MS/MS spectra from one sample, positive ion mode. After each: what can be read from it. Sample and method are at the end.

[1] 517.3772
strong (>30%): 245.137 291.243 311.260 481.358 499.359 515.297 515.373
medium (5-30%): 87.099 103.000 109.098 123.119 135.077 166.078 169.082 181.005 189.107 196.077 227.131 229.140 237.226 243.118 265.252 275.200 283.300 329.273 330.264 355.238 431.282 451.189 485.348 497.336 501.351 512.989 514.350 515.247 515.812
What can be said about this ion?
Mass differences fit CH4O to 485.348, 2 H2O to 481.358. No formula scored well. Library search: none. Elutes at 6.2 min.

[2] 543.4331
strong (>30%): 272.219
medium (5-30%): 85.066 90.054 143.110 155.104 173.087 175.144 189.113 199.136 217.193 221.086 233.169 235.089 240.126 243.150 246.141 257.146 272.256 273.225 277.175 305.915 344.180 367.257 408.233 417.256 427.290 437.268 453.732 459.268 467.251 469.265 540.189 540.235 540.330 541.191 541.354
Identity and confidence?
Ion formula C30H59N2O6+; adduct and structure open. A better scan would help confirm this. Elutes at 5.8 min.
Peaks:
- 85.066 = C5H9O+
- 90.054 = C3H8NO2+
- 175.144 = C8H19N2O2+
- 189.113 = C9H17O4+
- 243.150 = C15H19N2O+
- 272.219 = C15H30NO3+
- 272.256 = C16H34NO2+
- 277.175 = C12H25N2O5+

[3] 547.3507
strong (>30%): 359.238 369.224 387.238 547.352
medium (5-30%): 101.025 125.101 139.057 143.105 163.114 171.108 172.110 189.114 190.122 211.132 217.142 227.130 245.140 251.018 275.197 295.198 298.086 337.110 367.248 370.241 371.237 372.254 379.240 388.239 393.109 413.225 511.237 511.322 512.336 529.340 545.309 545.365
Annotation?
Ion formula probably C28H51O10+. Elutes at 5.0 min.
Peaks:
- 101.025 = C4H5O3+
- 143.105 = C8H15O2+
- 189.114 = C9H17O4+
- 211.132 = C12H19O3+
- 217.142 = C11H21O4+
- 227.130 = C12H19O4+
- 245.140 = C12H21O5+
- 337.110 = C13H21O10+
- 367.248 = C21H35O5+
- 369.224 = C20H33O6+
- 387.238 = C20H35O7+
- 511.322 = C28H47O8+
- 529.340 = C28H49O9+
- 547.352 = C28H51O10+ (precursor)

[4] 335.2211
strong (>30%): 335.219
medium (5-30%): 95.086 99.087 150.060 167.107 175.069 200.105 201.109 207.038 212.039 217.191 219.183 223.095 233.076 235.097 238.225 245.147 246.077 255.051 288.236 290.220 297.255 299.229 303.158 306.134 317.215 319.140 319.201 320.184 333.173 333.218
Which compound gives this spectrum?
Ion formula probably C20H31O4+. A better scan would help confirm this. Much of the strong signal is not assigned to this ion. Elutes at 4.9 min.

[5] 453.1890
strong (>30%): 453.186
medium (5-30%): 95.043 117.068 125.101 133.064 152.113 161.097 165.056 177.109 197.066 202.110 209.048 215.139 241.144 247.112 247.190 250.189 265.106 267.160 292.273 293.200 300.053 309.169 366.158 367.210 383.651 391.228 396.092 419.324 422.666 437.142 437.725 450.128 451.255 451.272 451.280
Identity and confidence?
Ion formula C24H30NaO7+; adduct and structure open. This ion alone may not settle the call. Elutes at 5.0 min.

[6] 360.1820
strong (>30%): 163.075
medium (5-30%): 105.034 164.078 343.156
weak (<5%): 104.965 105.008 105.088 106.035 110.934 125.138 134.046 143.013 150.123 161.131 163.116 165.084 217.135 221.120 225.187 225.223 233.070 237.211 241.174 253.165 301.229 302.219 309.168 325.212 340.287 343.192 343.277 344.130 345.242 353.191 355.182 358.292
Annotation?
Tentatively Di(propylene glycol) dibenzoate, CC(COCC(C)OC(=O)c1ccccc1)OC(=O)c1ccccc1 (C20H22O5, [M+NH4]+). Likely class: Benzene and substituted derivatives. Elutes at 6.1 min.
Chance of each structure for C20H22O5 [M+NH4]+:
- 58% Di(propylene glycol) dibenzoate, CC(COCC(C)OC(=O)c1ccccc1)OC(=O)c1ccccc1
- 14% 2-(2-benzoyloxypropoxy)propyl benzoate, CC(COC(=O)c1ccccc1)OCC(C)OC(=O)c1ccccc1
- 6% 2-(1-benzoyloxypropan-2-yloxy)propyl benzoate, CC(COC(=O)c1ccccc1)OC(C)COC(=O)c1ccccc1
- 4% 3-(3-benzoyloxypropoxy)propyl benzoate, O=C(OCCCOCCCOC(=O)c1ccccc1)c1ccccc1
- 18% none of these
Peaks:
- 105.034 = C7H5O+
- 163.075 = C10H11O2+
- 343.156 = C20H23O5+

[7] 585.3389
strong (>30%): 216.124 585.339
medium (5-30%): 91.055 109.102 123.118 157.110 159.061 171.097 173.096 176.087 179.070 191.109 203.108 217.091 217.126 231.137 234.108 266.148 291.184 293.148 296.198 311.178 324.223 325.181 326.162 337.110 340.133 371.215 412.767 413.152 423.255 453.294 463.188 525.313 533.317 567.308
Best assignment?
Mass differences fit C5H8O4 to 453.294. Small ions: 123.118 C9H15+, 109.102 C8H13+. No formula scored well. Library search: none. Elutes at 4.6 min.

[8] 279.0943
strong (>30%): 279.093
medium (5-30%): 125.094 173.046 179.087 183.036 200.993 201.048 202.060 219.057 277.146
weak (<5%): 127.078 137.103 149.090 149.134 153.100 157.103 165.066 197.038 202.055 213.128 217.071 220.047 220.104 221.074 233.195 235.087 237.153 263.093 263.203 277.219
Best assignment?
Ion formula probably C18H16OP+. Elutes at 4.5 min.

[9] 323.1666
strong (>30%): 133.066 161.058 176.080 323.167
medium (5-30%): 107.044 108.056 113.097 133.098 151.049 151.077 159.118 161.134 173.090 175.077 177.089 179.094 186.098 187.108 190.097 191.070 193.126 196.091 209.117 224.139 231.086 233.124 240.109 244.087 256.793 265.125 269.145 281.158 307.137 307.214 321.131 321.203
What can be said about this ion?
Mass differences fit C2H2O to 281.158. No formula scored well. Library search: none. Elutes at 5.3 min.

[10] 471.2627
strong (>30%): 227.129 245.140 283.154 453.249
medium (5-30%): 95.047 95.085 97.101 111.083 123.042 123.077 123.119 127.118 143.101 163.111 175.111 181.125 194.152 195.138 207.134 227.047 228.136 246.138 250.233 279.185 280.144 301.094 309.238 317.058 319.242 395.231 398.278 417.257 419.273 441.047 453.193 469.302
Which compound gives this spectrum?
Small ions: 97.101 C7H13+. Ranked ion formulas (unconfirmed): C22H39N4O5S+ (score 0.22, explains 83%). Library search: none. Elutes at 4.7 min.

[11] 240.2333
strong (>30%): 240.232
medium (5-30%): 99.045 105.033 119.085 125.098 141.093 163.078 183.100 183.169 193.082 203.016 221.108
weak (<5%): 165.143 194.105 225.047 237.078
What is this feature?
Ion formula probably C15H30NO+. A better scan would help confirm this. Elutes at 4.7 min.

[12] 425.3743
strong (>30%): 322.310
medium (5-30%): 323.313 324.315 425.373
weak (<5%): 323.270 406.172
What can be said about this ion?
[M+H]+ of C25H48N2O3; a weak lead is CCCCCCCCC=CCCCCCCCC(=O)NCCC[N+](C)(C)CC(=O)[O-] or something close to it. Elutes at 6.0 min.
Chance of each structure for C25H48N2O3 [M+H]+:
- 69% CCCCCCCCC=CCCCCCCCC(=O)NCCC[N+](C)(C)CC(=O)[O-]
- 31% none of these
Peaks:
- 322.310 = C21H40NO+
- 425.373 = C25H49N2O3+ (precursor)

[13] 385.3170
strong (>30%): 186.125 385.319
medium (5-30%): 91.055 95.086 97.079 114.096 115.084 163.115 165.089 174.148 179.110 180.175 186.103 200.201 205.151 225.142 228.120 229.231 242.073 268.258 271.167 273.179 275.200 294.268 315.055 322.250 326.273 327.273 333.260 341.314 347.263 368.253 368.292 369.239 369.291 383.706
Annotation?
Ion formula probably C20H41N4O3+. A better scan would help confirm this. Elutes at 5.0 min.

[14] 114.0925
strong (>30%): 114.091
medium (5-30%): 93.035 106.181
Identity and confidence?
Ion formula C6H12NO+; adduct and structure open. A better scan would help confirm this. Elutes at 6.2 min.

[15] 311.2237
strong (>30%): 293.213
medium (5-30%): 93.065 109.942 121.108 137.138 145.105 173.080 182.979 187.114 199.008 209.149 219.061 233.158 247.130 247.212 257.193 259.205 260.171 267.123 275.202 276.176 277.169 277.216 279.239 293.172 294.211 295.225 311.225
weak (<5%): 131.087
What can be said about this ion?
Ion formula probably C18H31O4+. A better scan would help confirm this. Elutes at 5.6 min.

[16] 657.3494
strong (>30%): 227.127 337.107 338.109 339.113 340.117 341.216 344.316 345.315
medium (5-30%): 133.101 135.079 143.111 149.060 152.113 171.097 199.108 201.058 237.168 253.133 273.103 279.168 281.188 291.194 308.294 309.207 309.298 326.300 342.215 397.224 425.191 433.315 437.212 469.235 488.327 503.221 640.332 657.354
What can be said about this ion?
Ranked ion formulas (unconfirmed): C34H49N4O9+ (score 0.13, explains 100%). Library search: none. Elutes at 5.4 min.

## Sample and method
Sample origin: Homo sapiens
Acquired on: maXis
Preparation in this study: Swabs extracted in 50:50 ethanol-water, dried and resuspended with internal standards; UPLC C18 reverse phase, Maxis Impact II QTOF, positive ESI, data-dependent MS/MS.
Sample metadata: material: skin swab, upper back; time: Week 11; method: reverse phase C18, positive ESI, Maxis Impact II; clinical group: healthy
Project: Lululemon clothes study
Accession: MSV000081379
